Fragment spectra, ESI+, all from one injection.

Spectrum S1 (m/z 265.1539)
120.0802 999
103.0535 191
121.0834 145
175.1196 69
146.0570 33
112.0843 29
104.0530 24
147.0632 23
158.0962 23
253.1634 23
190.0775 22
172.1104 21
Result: Ion C14H21N2O3+, likely [M+H]+ of C14H20N2O3; structure open. A better scan would help confirm this. Elutes at 1.5 min.
Peaks:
103.0535: C8H7+

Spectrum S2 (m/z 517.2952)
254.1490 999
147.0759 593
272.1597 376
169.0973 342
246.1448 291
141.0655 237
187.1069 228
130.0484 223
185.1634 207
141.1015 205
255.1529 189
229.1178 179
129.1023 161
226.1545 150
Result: By mass alone: 147.0759 C5H11N2O3+, 141.0655 C6H9N2O2+. Elutes at 1.5 min.

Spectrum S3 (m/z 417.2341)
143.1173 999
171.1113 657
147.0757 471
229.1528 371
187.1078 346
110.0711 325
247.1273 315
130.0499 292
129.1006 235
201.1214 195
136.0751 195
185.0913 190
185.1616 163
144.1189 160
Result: By mass alone: 147.0757 C5H11N2O3+, 130.0499 C5H8NO3+. Elutes at 1.5 min.

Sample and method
Organism or sample type: Mus musculus
MS platform: maXis
Preparation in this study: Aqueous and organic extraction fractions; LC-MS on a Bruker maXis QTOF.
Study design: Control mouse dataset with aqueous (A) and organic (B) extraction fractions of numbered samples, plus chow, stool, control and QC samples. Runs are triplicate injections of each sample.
Extract: aqueous
Data set: Mouse dataset
Keywords: Mouse
